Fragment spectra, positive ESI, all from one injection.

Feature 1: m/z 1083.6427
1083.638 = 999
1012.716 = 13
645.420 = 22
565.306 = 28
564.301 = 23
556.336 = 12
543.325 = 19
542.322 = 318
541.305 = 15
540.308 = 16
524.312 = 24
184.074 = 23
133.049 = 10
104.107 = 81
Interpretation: Best ion formula, uncertain: C56H97N2O14P2+. Eluted at 26.8 min.

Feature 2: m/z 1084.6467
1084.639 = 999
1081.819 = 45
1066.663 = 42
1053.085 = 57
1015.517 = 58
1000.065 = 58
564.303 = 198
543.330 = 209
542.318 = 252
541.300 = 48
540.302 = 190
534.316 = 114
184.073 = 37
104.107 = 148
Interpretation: Best ion formula, uncertain: C56H97N2O14P2+. The selected precursor is its M+1 isotope peak. Eluted at 26.8 min.

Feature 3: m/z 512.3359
512.334 = 969 (C24H51NO8P+ (precursor))
494.324 = 96 (C24H49NO7P+)
258.109 = 22
184.073 = 502 (C5H15NO4P+)
124.999 = 20
105.110 = 18
104.107 = 999 (C5H14NO+)
86.097 = 57 (C5H12N+)
60.081 = 21
Interpretation: Tentatively the lipid LPC 16:0;O (C24H50NO8P, [M+H]+). Eluted at 26.8 min.

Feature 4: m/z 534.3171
534.316 = 680 (C24H50NNaO8P+ (precursor))
476.244 = 64
475.242 = 982 (C21H41NaO8P+)
146.980 = 14
105.111 = 22
104.107 = 999 (C5H14NO+)
86.096 = 128 (C5H12N+)
Interpretation: Tentatively the lipid LPC 16:0;O (C24H50NO8P, [M+Na]+). Eluted at 26.9 min.

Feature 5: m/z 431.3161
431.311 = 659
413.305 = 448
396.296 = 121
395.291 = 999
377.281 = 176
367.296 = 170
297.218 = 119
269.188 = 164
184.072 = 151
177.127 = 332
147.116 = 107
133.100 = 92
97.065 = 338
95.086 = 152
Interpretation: Precursor loses H2O to 413.305. Small ions: 147.116 C11H15+, 133.100 C10H13+, 95.086 C7H11+. Formula: undetermined. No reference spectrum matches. Eluted at 26.9 min.

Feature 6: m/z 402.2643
402.263 = 999 (C24H36NO4+ (precursor))
384.243 = 72
357.259 = 79
356.256 = 517 (C23H34NO2+)
288.196 = 125 (C18H26NO2+)
264.263 = 96
214.158 = 75 (C15H20N+)
159.101 = 112 (C8H15O3+)
158.094 = 65
122.104 = 66
120.967 = 90
91.053 = 83 (C7H7+)
83.084 = 101
79.053 = 69 (C6H7+)
Interpretation: Best ion formula, uncertain: C24H36NO4+. Eluted at 27.2 min.

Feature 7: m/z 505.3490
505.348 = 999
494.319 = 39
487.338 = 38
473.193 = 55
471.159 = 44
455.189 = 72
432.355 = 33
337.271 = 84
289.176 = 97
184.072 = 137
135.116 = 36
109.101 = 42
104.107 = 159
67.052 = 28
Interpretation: Precursor loses H2O to 487.338. Small ions: 135.116 C10H15+, 109.101 C8H13+, 104.107 C5H14NO+. Often a marker: 104.107 (choline); isomers are possible. Formula: undetermined. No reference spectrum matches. Eluted at 27.2 min.

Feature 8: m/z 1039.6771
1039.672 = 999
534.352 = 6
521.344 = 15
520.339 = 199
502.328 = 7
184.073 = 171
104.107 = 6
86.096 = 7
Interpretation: Best ion formula, uncertain: C52H101N2O14P2+. Eluted at 27.3 min.

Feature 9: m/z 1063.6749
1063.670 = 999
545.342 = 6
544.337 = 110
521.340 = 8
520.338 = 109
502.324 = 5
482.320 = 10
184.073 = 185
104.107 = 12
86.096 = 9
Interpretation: Small ions: 104.107 C5H14NO+, 86.096 C5H12N+. Formula: undetermined. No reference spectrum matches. Eluted at 27.3 min.

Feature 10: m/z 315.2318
315.230 = 999 (C21H31O2+ (precursor))
283.206 = 485 (C20H27O+)
265.194 = 270 (C20H25+)
187.148 = 526 (C14H19+)
173.131 = 400 (C13H17+)
159.117 = 528 (C12H15+)
147.116 = 291 (C11H15+)
145.100 = 686 (C11H13+)
131.085 = 540 (C10H11+)
119.085 = 315 (C9H11+)
117.069 = 668 (C9H9+)
95.086 = 358 (C7H11+)
91.054 = 398 (C7H7+)
67.054 = 341 (C5H7+)
Interpretation: Tentatively the lipid FA 20:5;O methyl ester (C21H32O3, [M+H-H2O]+). Eluted at 27.4 min.

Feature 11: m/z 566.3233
566.321 = 795 (C28H50NNaO7P+ (precursor))
508.251 = 61
507.248 = 999 (C25H41NaO7P+)
383.254 = 49
361.272 = 28
146.981 = 138 (C2H5NaO4P+)
105.110 = 21
104.107 = 968 (C5H14NO+)
86.097 = 169 (C5H12N+)
Interpretation: Likely the lipid LPC 20:4 (C28H50NO7P, [M+Na]+). Eluted at 27.4 min.

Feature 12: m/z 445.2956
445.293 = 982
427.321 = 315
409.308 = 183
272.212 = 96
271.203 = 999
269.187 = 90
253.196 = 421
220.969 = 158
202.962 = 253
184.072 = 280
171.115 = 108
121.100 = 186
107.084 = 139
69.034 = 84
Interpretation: Best ion formula, uncertain: C27H41O5+. Eluted at 27.5 min.

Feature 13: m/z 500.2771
500.274 = 378 (C23H44NNaO7P+ (precursor))
458.235 = 65
457.232 = 999 (C21H39NaO7P+)
440.225 = 13
439.221 = 173 (C21H37NaO6P+)
377.265 = 15
359.254 = 16
337.272 = 53
195.002 = 35
176.991 = 10
164.008 = 25
145.997 = 36
120.966 = 22
Interpretation: Tentatively the lipid LPE 18:2 (C23H44NO7P, [M+Na]+). Eluted at 27.5 min.

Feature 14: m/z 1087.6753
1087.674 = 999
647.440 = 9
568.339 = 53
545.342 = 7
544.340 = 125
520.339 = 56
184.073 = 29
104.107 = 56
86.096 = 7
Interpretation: Composition C56H101N2O14P2+; not identified further. Eluted at 27.6 min.

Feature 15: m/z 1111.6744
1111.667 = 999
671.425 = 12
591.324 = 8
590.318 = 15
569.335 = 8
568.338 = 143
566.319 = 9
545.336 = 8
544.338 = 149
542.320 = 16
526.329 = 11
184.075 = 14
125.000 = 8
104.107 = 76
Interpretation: Small ions: 104.107 C5H14NO+. Often a marker: 104.107 (choline); isomers are possible. Formula: undetermined. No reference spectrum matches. Eluted at 27.7 min.

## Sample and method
Organism: Homo sapiens
Instrument: 6545 Q-TOF LC/MS
Project: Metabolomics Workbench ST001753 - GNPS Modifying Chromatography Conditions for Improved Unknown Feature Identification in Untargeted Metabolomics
